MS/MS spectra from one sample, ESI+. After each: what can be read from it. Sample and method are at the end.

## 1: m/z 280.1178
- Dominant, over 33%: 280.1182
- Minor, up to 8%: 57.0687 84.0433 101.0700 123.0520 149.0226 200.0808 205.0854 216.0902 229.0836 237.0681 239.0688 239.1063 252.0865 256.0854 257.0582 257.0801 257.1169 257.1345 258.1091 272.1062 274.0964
Precursor loses C2H4 to 252.0865, C2H5NO2 to 205.0854. Formula: undetermined. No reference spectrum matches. Energy setting: 10.

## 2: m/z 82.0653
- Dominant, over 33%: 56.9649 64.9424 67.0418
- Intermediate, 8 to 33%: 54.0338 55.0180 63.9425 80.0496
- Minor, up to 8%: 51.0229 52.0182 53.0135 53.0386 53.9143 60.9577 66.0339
Ion C5H8N+, likely [M+H]+ of C5H7N; structure open. Some main peaks are unassigned, so the spectrum may be mixed. Energy setting: 80.

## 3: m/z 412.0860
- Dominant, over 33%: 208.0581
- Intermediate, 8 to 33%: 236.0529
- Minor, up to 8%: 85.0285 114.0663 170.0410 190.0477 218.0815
Precursor loses C6H8O6 to 236.0529. By mass alone: 114.0663 C4H8N3O+. Formula: undetermined. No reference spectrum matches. Energy setting: 50.

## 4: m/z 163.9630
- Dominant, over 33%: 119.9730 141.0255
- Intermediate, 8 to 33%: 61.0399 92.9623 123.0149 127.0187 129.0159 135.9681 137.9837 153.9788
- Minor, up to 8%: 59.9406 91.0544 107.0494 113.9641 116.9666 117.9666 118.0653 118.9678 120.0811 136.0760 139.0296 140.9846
Precursor loses CO to 135.9681, CO2 to 119.9730. Formula: undetermined. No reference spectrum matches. Energy setting: 25.

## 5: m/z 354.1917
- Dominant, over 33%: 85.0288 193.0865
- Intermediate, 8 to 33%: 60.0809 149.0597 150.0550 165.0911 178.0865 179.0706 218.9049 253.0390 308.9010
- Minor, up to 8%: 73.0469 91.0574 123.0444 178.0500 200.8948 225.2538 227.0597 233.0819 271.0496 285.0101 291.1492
Ion C18H28NO6+, likely [M+H]+ of C18H27NO6; structure open. (p = 0.90). Energy setting: 40.
Assigned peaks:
- 60.0809: C3H10N+
- 85.0288: C4H5O2+
- 123.0444: C7H7O2+
- 149.0597: C9H9O2+
- 150.0550: C8H8NO2+
- 165.0911: C10H13O2+
- 178.0500: C9H8NO3+
- 178.0865: C10H12NO2+
- 179.0706: C10H11O3+
- 193.0865: C11H13O3+

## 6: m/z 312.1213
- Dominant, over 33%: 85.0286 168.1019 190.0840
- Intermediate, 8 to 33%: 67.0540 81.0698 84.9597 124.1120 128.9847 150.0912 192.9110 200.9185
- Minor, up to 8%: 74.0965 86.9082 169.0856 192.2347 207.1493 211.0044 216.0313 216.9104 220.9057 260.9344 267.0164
By mass alone: 150.0912 C9H12NO+, 124.1120 C8H14N+, 85.0286 C4H5O2+, 81.0698 C6H9+, 74.0965 C4H12N+, 67.0540 C5H7+. Ranked ion formulas (unconfirmed): C12H23ClNO6+, score 0.08. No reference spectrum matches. Energy setting: 40.

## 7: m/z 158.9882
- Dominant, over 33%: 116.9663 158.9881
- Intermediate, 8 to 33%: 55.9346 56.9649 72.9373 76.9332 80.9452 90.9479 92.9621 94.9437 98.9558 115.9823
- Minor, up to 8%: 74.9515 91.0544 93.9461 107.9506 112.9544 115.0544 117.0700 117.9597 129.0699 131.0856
Reads as inorganic or metal-containing ion. (p = 0.65). Energy setting: 40.

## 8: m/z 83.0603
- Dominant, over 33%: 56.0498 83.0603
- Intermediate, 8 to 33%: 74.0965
Tentatively Fomepizole, Cc1cn[nH]c1 (C4H6N2, [M+H]+). Likely class: Azoles. (p = 0.60). Energy setting: 15.
Candidates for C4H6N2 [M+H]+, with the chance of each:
- Fomepizole, Cc1cn[nH]c1 60%
- 4-methylimidazole, Cc1cnc[nH]1 6%
- something else 34%
Assigned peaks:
- 56.0498: C3H6N+ (loss of HCN)
- 83.0603: precursor

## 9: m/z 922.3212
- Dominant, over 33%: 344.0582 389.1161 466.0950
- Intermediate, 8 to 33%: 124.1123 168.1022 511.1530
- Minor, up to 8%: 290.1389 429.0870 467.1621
By mass alone: 168.1022 C9H14NO2+, 124.1123 C8H14N+. Formula: undetermined. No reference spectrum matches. Energy setting: 20.

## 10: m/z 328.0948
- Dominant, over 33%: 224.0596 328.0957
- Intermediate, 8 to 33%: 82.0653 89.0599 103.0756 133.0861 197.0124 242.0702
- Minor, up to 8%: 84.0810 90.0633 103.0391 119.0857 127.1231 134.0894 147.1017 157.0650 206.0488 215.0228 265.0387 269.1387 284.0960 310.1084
By mass alone: 147.1017 C7H15O3+, 133.0861 C6H13O3+, 127.1231 C7H15N2+, 119.0857 C9H11+, 103.0756 C5H11O2+, 103.0391 C4H7O3+, 89.0599 C4H9O2+, 84.0810 C5H10N+, 82.0653 C5H8N+. Often a marker: 133.0861 (polyethylene glycol unit), 89.0599 (polyethylene glycol unit); isomers are possible. Formula: undetermined. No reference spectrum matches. Energy setting: 20.

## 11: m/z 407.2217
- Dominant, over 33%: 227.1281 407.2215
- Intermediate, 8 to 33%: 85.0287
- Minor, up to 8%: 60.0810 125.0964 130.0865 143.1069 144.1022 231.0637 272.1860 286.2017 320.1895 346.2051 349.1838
Ion C18H35N2O6S+, likely [M+H]+ of C18H34N2O6S; structure open. (p = 0.78). Energy setting: 25.
Assigned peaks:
- 60.0810: C3H10N+
- 85.0287: C4H5O2+
- 125.0964: C8H13O+
- 130.0865: C6H12NO2+
- 143.1069: C8H15O2+
- 144.1022: C7H14NO2+
- 227.1281: C12H19O4+
- 272.1860: C14H26NO4+
- 286.2017: C15H28NO4+
- 320.1895: C15H30NO4S+ (loss of C3H5NO2)
- 407.2215: precursor

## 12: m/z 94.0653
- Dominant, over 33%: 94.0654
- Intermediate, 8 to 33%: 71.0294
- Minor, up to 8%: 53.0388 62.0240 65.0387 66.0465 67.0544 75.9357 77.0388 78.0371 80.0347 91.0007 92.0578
Composition C6H8N+; not identified further. Energy setting: 20.

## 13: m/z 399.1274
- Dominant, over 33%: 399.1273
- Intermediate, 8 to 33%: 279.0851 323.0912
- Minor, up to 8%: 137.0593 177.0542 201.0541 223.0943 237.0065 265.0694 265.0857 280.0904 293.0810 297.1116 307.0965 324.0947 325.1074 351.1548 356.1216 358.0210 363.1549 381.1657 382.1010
Precursor loses NH3 to 382.1010, HNCO to 356.1216, C2H5NO2 to 324.0947, C6H8O6 to 223.0943. Formula: undetermined. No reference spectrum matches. Energy setting: 25.

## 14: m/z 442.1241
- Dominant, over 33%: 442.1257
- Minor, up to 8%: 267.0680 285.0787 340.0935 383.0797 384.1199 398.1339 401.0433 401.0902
Tentative composition C22H18F6NO2+. Energy setting: 20.

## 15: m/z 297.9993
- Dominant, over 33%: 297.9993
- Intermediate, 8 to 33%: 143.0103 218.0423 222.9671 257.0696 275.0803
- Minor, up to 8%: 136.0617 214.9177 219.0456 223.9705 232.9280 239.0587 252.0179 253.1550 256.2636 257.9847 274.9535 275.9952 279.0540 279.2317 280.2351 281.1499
Precursor loses C2H5NO2 to 222.9671, SO3 to 218.0423. Formula: undetermined. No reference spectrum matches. Energy setting: 10.

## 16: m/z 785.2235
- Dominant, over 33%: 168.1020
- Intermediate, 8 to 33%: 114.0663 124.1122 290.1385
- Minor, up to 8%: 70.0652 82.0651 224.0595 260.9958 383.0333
By mass alone: 124.1122 C8H14N+, 114.0663 C4H8N3O+, 70.0652 C4H8N+. Formula: undetermined. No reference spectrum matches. Energy setting: 40.

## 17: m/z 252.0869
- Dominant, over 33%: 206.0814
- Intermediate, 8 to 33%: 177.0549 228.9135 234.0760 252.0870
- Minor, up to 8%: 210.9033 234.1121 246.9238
Ion C12H14NO5+, likely [M+H]+ of C12H13NO5; structure open. (p = 0.78). Energy setting: 10.
Assigned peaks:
- 177.0549: C10H9O3+ (loss of C2H5NO2)
- 206.0814: C11H12NO3+ (loss of CH2O2)
- 234.0760: C12H12NO4+ (loss of H2O)
- 252.0870: precursor

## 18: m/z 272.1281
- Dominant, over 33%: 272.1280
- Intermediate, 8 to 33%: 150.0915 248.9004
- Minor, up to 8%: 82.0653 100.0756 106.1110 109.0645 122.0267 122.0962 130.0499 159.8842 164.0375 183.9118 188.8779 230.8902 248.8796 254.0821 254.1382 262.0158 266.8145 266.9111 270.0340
By mass alone: 150.0915 C9H12NO+, 122.0962 C8H12N+, 109.0645 C7H9O+, 100.0756 C5H10NO+, 82.0653 C5H8N+. Formula: undetermined. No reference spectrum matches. Energy setting: 10.

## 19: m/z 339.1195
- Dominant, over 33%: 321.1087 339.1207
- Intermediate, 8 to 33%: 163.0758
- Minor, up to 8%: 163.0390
Precursor loses H2O to 321.1087. Ranked ion formulas (unconfirmed): C15H19N2O7+, score 0.89; C16H23N2O2S2+, score 0.09. If right, neutral C15H18N2O7, [M+H]+. Under C15H19N2O7+: main product ions: 321.1087 C15H17N2O6+, 163.0758 C10H11O2+. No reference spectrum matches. Energy setting: 10.

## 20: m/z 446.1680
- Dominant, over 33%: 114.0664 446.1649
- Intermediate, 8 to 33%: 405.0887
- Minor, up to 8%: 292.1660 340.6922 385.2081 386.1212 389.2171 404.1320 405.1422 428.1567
By mass alone: 114.0664 C4H8N3O+. Ranked ion formulas (unconfirmed): C20H24N5O7+, score 0.27; C18H29N3O8P+, score 0.09. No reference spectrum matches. Energy setting: 10.

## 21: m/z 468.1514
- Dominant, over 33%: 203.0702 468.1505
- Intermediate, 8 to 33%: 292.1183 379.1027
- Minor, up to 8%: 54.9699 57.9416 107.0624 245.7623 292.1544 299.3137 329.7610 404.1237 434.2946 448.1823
Tentative composition C21H26NO11+. (p = 0.59). Energy setting: 10.
Assigned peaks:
- 203.0702: C12H11O3+
- 292.1183: C15H18NO5+
- 292.1544: C16H22NO4+
- 379.1027: C18H19O9+ (loss of C3H7NO2)
- 468.1505: precursor

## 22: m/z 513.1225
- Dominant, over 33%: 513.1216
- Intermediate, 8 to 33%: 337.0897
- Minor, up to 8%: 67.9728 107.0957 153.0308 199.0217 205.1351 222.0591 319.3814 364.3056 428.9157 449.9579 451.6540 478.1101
Tentative composition C20H26NaO14+. (p = 0.69). Energy setting: 10.
Assigned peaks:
- 153.0308: C9H6NaO+
- 199.0217: C6H8NaO6+
- 337.0897: C14H18NaO8+
- 513.1216: precursor

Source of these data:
Species named by the depositors: Homo sapiens
Title: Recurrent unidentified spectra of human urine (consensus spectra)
